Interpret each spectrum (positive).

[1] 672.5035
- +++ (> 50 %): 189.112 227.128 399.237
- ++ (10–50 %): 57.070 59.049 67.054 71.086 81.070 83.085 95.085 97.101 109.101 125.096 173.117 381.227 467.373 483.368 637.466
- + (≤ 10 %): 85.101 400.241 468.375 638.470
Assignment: Ion formula probably C37H70NO9+. It comes off at 9.5 min.

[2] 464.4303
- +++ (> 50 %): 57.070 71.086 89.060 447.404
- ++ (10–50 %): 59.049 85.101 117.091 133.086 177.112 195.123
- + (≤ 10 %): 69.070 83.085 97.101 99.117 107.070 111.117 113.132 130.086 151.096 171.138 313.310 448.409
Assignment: [M+NH4]+ of C26H54O5; a weak lead is 2-[2-[2-(2-octadecoxyethoxy)ethoxy]ethoxy]ethanol, CCCCCCCCCCCCCCCCCCOCCOCCOCCOCCO or something close to it. Class: Organooxygen compounds. It comes off at 9.5 min.
Ranked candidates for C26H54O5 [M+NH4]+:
- 2-[2-[2-(2-octadecoxyethoxy)ethoxy]ethoxy]ethanol, CCCCCCCCCCCCCCCCCCOCCOCCOCCOCCO 42%
- not listed 58%

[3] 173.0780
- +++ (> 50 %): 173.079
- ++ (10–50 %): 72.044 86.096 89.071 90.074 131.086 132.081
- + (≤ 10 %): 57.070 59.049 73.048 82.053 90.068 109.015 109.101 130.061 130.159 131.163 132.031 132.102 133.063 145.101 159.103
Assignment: Small ions: 59.049 C3H7O+, 57.070 C4H9+. It comes off at 9.4 min.

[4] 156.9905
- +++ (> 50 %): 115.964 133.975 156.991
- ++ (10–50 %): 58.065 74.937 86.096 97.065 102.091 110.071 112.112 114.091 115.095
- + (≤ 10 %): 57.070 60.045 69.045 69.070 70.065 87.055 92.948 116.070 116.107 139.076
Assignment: No confident match or formula. It comes off at 9.5 min.

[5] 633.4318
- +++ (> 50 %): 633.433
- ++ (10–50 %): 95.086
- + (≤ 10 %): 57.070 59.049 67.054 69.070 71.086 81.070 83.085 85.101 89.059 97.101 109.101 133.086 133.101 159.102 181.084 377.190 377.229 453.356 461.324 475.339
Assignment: Ranked ion formulas (unconfirmed): C32H61N2O10+ (91% of fragment height). Small ions: 95.086 C7H11+, 71.086 C5H11+, 59.049 C3H7O+. It comes off at 9.6 min.

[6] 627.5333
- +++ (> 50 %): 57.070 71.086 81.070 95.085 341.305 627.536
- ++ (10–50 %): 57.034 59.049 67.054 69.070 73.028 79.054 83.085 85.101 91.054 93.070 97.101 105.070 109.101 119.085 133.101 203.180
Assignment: Ion formula probably C41H71O4+. It comes off at 9.4 min.

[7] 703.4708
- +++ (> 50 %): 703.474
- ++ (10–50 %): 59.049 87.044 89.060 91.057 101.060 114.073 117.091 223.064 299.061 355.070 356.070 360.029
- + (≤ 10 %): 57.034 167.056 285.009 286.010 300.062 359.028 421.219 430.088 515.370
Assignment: Likely siloxane background ion. This scan alone may not settle the call. It comes off at 9.5 min.

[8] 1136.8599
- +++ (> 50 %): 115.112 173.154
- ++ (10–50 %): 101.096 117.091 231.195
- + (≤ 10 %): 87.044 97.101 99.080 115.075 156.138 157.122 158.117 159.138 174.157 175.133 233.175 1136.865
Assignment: Small ions: 173.154 C10H21O2+, 117.091 C6H13O2+, 115.112 C7H15O+. It comes off at 9.5 min.

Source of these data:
Source given for the study: built environment
MS platform: Q Exactive
Study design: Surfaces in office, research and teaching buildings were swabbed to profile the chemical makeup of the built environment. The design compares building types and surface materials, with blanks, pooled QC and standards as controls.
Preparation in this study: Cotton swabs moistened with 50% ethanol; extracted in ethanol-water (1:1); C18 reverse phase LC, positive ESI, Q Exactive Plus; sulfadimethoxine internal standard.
Setting: research building
Extract: 50% ethanol
Method: C18 positive ESI Q Exactive Plus
Material: metal surface swab
Surface location: door_handle_office
Data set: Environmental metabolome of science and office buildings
